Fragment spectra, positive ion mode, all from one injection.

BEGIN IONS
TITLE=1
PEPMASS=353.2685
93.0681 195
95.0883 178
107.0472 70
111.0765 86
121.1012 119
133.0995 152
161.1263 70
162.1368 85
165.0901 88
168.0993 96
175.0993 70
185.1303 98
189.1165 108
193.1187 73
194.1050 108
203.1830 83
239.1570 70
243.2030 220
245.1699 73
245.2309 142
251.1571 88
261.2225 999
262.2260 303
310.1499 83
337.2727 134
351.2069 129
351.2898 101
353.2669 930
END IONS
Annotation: Ion formula probably C21H37O4+. Eluted at 5.6 min.

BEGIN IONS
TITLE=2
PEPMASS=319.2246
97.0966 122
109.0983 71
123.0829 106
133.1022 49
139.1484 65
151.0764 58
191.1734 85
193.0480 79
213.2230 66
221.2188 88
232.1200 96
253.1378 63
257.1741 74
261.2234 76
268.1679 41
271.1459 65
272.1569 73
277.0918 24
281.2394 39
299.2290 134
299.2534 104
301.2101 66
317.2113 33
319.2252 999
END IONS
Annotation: Ion formula C20H31O3+; adduct and structure open. A better scan would help confirm this. Eluted at 5.6 min.

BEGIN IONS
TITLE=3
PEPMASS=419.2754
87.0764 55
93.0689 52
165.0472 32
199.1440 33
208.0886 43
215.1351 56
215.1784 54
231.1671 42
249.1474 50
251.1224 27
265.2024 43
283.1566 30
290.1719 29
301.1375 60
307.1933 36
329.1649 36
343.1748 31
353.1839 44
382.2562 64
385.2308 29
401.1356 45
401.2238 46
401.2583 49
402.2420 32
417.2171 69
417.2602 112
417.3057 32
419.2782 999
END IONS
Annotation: Ion formula probably C25H39O5+. A better scan would help confirm this. Eluted at 5.6 min.

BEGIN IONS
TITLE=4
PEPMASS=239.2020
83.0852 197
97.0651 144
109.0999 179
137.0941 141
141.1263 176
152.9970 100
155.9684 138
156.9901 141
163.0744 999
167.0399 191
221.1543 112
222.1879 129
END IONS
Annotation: Ion formula probably C15H27O2+. A better scan would help confirm this. Some main peaks are unassigned, so the spectrum may be mixed. Eluted at 5.6 min.

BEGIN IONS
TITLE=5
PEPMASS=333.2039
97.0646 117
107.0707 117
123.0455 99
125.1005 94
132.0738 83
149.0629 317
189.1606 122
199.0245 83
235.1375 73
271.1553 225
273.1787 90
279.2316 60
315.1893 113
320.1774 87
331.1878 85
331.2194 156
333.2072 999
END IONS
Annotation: Ion formula probably C20H29O4+. A better scan would help confirm this. Eluted at 5.6 min.

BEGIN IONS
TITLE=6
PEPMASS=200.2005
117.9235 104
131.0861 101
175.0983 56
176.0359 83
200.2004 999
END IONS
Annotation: Ion formula probably C12H26NO+. Eluted at 5.6 min.

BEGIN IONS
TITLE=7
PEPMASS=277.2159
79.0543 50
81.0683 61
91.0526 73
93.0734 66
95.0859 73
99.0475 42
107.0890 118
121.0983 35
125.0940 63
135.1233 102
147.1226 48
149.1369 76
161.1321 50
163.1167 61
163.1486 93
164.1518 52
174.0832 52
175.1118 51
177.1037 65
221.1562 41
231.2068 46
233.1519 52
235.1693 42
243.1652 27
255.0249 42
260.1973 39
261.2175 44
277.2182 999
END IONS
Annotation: Ion formula C18H29O2+; adduct and structure open. Eluted at 5.7 min.

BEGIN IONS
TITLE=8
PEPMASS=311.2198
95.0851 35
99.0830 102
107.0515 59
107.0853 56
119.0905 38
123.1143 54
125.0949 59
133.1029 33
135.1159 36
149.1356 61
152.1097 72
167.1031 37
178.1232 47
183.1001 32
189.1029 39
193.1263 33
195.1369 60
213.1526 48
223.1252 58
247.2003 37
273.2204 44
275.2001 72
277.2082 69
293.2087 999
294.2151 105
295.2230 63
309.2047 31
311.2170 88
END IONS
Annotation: A weak lead: FA 18:3;O2, C18H30O4, [M+H]+. Estimated probability 0.57. Eluted at 5.7 min.
Fragment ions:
m/z 293.2087 C18H29O3+ (H2O lost)
m/z 275.2001 C18H27O2+ (2 H2O lost)
m/z 195.1369 C12H19O2+
m/z 125.0949 C8H13O+
m/z 107.0853 C8H11+

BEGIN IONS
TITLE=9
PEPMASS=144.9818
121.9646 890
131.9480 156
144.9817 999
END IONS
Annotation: Ion formula probably C5H2N2NaS+. A better scan would help confirm this. Eluted at 5.7 min.

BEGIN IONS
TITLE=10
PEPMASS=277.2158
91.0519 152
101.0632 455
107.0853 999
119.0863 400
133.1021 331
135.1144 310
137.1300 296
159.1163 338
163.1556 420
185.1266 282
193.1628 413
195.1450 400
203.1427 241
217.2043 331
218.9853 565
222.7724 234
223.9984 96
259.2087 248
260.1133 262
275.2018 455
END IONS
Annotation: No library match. Formula: undetermined. By mass alone: 159.1163 C12H15+, 133.1021 C10H13+, 119.0863 C9H11+, 107.0853 C8H11+. Eluted at 5.7 min.

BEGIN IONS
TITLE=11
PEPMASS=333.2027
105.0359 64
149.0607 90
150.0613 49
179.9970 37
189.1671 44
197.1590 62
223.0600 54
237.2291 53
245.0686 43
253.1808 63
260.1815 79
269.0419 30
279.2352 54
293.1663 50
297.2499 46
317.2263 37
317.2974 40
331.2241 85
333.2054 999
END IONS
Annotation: Ion formula probably C20H29O4+. A better scan would help confirm this. Eluted at 5.7 min.

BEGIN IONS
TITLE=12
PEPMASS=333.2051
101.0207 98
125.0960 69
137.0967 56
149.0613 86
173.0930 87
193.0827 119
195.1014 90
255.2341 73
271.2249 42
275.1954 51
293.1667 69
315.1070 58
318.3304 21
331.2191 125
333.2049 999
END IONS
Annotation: Ion formula probably C20H29O4+. A better scan would help confirm this. Eluted at 5.7 min.

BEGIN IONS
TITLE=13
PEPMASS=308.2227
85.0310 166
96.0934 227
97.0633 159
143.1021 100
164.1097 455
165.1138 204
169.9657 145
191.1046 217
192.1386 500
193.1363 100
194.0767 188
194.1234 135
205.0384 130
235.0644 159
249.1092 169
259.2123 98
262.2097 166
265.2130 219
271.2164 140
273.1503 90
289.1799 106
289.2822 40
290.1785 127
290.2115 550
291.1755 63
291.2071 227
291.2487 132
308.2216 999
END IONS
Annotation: Ion formula probably C18H30NO3+. Eluted at 5.7 min.

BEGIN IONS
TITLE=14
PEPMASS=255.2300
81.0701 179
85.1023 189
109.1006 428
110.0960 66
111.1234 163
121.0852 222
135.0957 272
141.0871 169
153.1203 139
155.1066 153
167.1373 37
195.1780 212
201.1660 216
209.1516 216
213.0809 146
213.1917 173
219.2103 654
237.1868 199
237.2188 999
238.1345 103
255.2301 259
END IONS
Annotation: Ion formula probably C16H31O2+. Eluted at 5.7 min.

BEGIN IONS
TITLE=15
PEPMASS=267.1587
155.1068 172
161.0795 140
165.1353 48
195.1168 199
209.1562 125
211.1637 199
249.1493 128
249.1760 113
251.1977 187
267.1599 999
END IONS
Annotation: Ion formula probably C15H23O4+. Eluted at 5.7 min.

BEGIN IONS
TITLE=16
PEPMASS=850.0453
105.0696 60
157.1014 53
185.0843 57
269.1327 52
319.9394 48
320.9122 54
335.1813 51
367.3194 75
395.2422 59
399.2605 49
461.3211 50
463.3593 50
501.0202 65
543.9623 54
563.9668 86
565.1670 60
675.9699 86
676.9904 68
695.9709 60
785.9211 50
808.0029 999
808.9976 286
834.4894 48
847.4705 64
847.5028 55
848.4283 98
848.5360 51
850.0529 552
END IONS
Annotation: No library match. Formula: undetermined. Precursor loses C3H6 to 808.0029. By mass alone: 157.1014 C12H13+, 105.0696 C8H9+. Eluted at 5.7 min.

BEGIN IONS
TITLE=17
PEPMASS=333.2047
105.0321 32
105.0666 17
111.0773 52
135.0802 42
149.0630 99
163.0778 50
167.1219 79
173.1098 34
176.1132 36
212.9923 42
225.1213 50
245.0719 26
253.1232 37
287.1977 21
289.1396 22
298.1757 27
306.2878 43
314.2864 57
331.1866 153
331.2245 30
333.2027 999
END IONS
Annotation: Likely formula C20H28O4 ([M+H]+, ion C20H29O4+). Eluted at 5.8 min.

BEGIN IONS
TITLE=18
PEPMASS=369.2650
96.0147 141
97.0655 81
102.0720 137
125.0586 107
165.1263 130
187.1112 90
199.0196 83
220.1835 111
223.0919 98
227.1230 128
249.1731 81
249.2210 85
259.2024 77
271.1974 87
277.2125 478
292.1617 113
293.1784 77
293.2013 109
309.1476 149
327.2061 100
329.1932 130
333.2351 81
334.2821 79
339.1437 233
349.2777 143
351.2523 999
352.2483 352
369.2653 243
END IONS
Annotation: Ion formula probably C21H37O5+. A better scan would help confirm this. Some main peaks are unassigned, so the spectrum may be mixed. Eluted at 5.8 min.

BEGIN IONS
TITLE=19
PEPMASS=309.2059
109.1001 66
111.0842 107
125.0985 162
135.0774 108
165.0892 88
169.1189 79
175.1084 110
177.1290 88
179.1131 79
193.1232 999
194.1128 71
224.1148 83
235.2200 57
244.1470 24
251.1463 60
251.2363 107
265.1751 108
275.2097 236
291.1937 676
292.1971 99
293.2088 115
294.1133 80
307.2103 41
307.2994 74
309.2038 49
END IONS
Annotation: Likely the lipid FA 18:4;O2 (C18H28O4, [M+H]+). Estimated probability 0.74. Eluted at 5.8 min.
Fragment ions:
m/z 309.2038 C18H29O4+ precursor
m/z 291.1937 C18H27O3+ (H2O lost)
m/z 193.1232 C12H17O2+
m/z 109.1001 C8H13+

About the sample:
Acquired on: maXis
Sample metadata: run type: blank
Study: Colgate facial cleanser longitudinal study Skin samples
